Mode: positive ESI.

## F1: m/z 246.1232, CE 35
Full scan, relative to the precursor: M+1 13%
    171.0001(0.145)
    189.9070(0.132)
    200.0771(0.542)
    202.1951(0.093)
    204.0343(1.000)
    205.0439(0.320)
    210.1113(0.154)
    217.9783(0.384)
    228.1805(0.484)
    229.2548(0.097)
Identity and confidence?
Tentative composition C13H16N3O2+. This scan alone may not settle the call. Some main peaks are unassigned, so the spectrum may be mixed. It comes off at 1026 s.

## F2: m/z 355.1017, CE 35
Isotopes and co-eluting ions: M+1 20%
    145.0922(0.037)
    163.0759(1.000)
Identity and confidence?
Likely Chlorogenic Acid, O=C(C=Cc1ccc(O)c(O)c1)OC1CC(O)(C(=O)O)CC(O)C1O or a close isomer (C16H18O9, [M+H]+). This scan alone may not settle the call. Confidence 0.81. It comes off at 1000 s.
Peaks: 163.0759 = C10H11O2+ loss of C6H8O7
Ranked candidates for C16H18O9 [M+H]+: Chlorogenic Acid, O=C(C=Cc1ccc(O)c(O)c1)OC1CC(O)(C(=O)O)CC(O)C1O 0.43; Cryptochlorogenic acid, O=C(C=Cc1ccc(O)c(O)c1)OC1C(O)CC(O)(C(=O)O)CC1O 0.10; 1-Caffeoylquinic acid, O=C(C=Cc1ccc(O)c(O)c1)OC1(C(=O)O)CC(O)C(O)C(O)C1 0.08; O=C(C=Cc1ccc(O)c(O)c1)OC1CC(O)C(C(=O)O)C(O)C1O 0.03; O=C(C=Cc1ccc(O)c(O)c1)OC(=O)C1(O)CC(O)C(O)C(O)C1 0.03; something else 0.33

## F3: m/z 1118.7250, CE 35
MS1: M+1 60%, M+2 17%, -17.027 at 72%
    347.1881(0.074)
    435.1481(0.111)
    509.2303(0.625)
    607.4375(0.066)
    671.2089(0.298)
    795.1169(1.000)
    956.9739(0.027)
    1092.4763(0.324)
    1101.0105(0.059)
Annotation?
Tentative composition C60H96N9O11+. Another ion of the same compound would help confirm this. Some main peaks are unassigned, so the spectrum may be mixed. It comes off at 1012 s.

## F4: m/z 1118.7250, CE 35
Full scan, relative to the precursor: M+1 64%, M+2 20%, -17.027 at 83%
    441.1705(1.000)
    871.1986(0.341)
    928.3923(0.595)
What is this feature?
Tentative composition C60H96N9O11+. Another ion of the same compound would help confirm this. Confidence 0.83. It comes off at 1042 s.

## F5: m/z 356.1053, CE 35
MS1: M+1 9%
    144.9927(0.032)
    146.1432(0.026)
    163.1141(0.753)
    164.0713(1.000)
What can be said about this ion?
Composition C16H19O9+; not identified further. What was isolated is the M+1 isotope of that ion. It comes off at 996 s.

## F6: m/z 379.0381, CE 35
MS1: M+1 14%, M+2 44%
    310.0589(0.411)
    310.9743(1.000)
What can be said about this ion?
Reads as inorganic or metal-containing ion. This scan alone may not settle the call. Confidence 0.78. It comes off at 982 s.

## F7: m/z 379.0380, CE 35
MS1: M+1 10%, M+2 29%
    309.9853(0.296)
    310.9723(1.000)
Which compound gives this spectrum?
Reads as inorganic or metal-containing ion. This scan alone may not settle the call. Confidence 0.78. It comes off at 972 s.

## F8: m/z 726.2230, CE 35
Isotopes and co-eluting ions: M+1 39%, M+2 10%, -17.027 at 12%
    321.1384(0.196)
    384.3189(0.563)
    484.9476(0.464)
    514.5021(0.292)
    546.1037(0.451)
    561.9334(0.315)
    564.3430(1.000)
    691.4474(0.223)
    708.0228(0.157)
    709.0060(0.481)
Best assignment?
Tentative composition C32H40NO18+. Another ion of the same compound would help confirm this. Some main peaks are unassigned, so the spectrum may be mixed. It comes off at 994 s.

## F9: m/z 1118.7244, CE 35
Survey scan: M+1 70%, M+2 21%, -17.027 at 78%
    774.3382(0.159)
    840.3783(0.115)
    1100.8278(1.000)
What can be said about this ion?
Tentative composition C60H96N9O11+. Another ion of the same compound would help confirm this. Some main peaks are unassigned, so the spectrum may be mixed. It comes off at 981 s.

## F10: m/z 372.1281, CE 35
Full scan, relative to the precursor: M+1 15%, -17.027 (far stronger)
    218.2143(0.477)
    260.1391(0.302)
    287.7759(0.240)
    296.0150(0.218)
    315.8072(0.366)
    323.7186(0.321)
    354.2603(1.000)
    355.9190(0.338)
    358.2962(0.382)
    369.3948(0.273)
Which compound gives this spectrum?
Composition C16H22NO9+; not identified further. Another ion of the same compound would help confirm this. Some main peaks are unassigned, so the spectrum may be mixed. It comes off at 999 s.

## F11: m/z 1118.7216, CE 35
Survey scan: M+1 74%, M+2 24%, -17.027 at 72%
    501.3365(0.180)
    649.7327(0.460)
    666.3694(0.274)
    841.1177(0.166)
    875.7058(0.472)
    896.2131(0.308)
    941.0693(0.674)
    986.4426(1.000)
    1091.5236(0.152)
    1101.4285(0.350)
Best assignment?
Tentative composition C60H96N9O11+. Another ion of the same compound would help confirm this. Some main peaks are unassigned, so the spectrum may be mixed. It comes off at 977 s.

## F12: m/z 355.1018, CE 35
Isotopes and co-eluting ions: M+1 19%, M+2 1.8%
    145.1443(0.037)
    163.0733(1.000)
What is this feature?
Composition C16H19O9+; not identified further. This scan alone may not settle the call. Some main peaks are unassigned, so the spectrum may be mixed. It comes off at 995 s.

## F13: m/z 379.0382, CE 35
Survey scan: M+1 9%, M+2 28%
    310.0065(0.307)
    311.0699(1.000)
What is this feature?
Reads as inorganic or metal-containing ion. This scan alone may not settle the call. Confidence 0.78. It comes off at 974 s.

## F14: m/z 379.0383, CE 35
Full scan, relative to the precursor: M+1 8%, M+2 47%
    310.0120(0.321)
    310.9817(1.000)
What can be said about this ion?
Reads as inorganic or metal-containing ion. This scan alone may not settle the call. Confidence 0.78. It comes off at 976 s.

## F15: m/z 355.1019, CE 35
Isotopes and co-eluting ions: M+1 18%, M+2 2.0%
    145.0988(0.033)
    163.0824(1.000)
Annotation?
Composition C16H19O9+; not identified further. This scan alone may not settle the call. It comes off at 998 s.

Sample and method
Source given for the study: Brassica oleracea var. capitata
Acquired on: LTQ-FT (Thermo Fisher Scientific)
Sample: cultivar: K7-705; organism: Brassica oleracea var. capitata; tissue: leaf
Study: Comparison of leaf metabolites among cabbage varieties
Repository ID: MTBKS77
